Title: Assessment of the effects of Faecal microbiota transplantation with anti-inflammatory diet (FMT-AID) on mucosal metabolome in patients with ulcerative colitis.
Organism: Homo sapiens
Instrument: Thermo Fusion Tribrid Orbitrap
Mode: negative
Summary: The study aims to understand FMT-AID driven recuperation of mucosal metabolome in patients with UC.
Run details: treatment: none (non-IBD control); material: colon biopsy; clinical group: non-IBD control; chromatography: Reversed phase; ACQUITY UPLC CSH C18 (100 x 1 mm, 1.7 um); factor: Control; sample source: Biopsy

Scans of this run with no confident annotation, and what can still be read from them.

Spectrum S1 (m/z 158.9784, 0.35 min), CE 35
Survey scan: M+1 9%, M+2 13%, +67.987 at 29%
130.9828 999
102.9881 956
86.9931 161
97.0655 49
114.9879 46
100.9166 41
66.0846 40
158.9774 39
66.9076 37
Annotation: Probably not a sample metabolite as such: magnesium adduct ion, MgC3H3O6-. (p = 0.86)

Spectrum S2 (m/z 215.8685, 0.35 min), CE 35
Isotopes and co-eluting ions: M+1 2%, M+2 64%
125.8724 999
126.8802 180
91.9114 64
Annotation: Likely inorganic or metal-containing ion. (p = 0.80)

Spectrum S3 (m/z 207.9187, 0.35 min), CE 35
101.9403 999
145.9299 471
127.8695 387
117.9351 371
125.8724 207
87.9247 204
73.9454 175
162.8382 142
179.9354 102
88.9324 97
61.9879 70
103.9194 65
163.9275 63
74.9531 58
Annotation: Likely inorganic or metal-containing ion. (p = 0.80) The spectrum may be mixed.

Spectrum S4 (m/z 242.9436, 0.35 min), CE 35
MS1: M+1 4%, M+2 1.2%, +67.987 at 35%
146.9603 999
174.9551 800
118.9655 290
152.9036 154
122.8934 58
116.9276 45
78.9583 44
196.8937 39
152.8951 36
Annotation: Likely inorganic or metal-containing ion. A better scan would help confirm this. (p = 0.78)

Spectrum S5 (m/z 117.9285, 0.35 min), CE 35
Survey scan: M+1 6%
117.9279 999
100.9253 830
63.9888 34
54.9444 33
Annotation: Likely inorganic or metal-containing ion. A better scan would help confirm this. (p = 0.78)

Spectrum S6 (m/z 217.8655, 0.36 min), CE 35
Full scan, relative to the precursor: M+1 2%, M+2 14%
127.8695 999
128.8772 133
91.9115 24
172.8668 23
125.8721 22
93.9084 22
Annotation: Likely inorganic or metal-containing ion. (p = 0.80)

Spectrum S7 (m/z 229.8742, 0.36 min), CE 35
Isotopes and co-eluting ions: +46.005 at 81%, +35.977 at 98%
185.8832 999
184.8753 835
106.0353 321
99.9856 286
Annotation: Likely inorganic or metal-containing ion. (p = 0.80)

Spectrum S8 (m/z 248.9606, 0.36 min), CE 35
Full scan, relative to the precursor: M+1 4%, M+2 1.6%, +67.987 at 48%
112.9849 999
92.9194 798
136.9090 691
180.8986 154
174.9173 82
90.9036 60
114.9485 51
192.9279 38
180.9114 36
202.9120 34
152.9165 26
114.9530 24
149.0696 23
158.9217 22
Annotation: Likely inorganic or metal-containing ion. A better scan would help confirm this. (p = 0.78)

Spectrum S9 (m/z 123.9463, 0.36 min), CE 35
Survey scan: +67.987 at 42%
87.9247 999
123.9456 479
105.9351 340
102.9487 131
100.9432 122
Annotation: Likely inorganic or metal-containing ion. (p = 0.65)

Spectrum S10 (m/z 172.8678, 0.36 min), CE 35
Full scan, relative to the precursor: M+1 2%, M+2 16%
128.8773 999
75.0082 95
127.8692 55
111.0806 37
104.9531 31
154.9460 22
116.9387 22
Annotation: Likely inorganic or metal-containing ion. (p = 0.80)

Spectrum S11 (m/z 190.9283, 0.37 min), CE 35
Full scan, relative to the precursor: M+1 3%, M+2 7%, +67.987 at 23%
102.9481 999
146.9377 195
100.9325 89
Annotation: Likely inorganic or metal-containing ion. (p = 0.80)

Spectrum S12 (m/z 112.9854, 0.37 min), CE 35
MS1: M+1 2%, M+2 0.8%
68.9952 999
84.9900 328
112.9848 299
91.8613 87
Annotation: Tentative composition C2F3O2-. (p = 0.52).
Annotated peaks: 68.9952 CF3- (loss of CO2); 84.9900 CF3O- (loss of CO); 112.9848 C2F3O2- (precursor)
Structure candidates for C2HF3O2 [M-H]-, most likely first: Trifluoroacetic acid, O=C(O)C(F)(F)F 0.41; something else 0.59

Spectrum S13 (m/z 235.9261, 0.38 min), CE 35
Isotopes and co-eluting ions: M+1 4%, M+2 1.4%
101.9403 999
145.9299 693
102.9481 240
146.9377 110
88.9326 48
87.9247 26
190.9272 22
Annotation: Likely inorganic or metal-containing ion. (p = 0.80)

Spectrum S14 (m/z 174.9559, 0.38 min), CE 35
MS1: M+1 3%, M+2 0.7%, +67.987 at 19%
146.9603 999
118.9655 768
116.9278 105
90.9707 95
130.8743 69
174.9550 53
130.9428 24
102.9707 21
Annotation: Probably not a sample metabolite as such: calcium adduct ion, CaC3H3O6-. (p = 0.89)

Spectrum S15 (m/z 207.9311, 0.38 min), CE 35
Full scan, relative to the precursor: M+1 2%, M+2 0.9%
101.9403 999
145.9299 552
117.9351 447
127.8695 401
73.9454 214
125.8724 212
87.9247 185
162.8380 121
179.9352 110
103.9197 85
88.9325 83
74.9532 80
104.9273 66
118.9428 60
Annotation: Likely inorganic or metal-containing ion. (p = 0.80)

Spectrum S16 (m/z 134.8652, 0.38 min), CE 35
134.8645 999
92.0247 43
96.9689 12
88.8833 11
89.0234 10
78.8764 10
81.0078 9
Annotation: Formula: undetermined. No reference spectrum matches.

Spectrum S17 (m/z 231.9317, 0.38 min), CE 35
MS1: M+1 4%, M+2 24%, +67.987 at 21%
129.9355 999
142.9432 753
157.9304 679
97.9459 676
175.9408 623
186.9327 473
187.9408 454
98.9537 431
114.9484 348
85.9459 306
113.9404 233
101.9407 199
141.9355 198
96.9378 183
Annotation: Likely inorganic or metal-containing ion. (p = 0.80)

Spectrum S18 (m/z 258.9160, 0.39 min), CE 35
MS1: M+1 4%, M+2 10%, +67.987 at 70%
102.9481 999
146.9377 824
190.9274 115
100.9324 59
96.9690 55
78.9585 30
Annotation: Likely inorganic or metal-containing ion. (p = 0.80)

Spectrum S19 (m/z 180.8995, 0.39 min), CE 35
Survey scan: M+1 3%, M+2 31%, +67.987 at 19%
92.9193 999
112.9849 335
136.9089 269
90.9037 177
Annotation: Likely inorganic or metal-containing ion. (p = 0.80)

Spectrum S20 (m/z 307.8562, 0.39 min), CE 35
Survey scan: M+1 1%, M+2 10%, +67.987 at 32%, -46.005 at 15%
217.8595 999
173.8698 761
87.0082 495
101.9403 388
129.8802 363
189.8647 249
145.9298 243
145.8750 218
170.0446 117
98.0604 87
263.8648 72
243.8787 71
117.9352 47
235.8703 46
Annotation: Likely inorganic or metal-containing ion. (p = 0.80)

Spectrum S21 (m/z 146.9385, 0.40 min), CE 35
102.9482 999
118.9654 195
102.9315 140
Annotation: Likely inorganic or metal-containing ion. A better scan would help confirm this. (p = 0.78) The spectrum may be mixed.

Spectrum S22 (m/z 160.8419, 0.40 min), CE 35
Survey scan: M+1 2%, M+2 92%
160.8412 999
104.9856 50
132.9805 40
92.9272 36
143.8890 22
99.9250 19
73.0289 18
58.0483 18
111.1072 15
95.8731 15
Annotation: Likely inorganic or metal-containing ion. (p = 0.80)

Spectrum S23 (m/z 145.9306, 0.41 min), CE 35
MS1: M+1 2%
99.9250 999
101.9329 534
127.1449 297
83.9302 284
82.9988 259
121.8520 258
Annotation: Likely inorganic or metal-containing ion. (p = 0.80)

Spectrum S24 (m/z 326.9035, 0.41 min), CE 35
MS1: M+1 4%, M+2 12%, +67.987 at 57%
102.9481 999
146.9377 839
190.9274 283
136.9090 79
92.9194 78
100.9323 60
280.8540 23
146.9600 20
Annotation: Likely inorganic or metal-containing ion. (p = 0.80)

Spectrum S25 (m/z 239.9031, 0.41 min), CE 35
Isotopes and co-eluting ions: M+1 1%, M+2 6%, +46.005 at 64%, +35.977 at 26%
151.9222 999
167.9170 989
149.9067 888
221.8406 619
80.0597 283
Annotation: Likely inorganic or metal-containing ion. (p = 0.80)

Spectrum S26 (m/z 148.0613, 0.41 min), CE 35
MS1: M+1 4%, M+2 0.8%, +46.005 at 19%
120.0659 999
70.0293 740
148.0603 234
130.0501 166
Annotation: Tentative composition C5H10NO4-. (p = 0.78).
Annotated peaks: 70.0293 C3H4NO- (loss of C2H6O3); 120.0659 C4H10NO3- (loss of CO); 130.0501 C5H8NO3- (loss of H2O); 148.0603 C5H10NO4- (precursor)
Structure candidates for C5H11NO4 [M-H]-, most likely first: N-[1,3-dihydroxy-2-(hydroxymethyl)propan-2-yl]formamide, O=CNC(CO)(CO)CO 0.24; N-(2,3,4-trihydroxybutyl)formamide, O=CNCC(O)C(O)CO 0.10; N-(1,3,4-trihydroxybutan-2-yl)formamide, O=CNC(CO)C(O)CO 0.04; something else 0.62

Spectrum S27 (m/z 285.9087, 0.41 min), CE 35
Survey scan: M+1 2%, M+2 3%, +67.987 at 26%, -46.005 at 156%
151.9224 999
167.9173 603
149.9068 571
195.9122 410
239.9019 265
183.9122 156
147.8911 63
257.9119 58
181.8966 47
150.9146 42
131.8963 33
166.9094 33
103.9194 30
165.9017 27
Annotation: Likely inorganic or metal-containing ion. (p = 0.80)

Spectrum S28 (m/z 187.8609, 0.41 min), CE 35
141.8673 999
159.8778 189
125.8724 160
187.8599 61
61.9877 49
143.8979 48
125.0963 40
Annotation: Likely inorganic or metal-containing ion. (p = 0.80)

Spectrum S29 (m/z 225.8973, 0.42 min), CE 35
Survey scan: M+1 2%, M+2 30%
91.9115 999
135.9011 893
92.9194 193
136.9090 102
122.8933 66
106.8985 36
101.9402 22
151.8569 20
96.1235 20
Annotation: Likely inorganic or metal-containing ion. (p = 0.80)
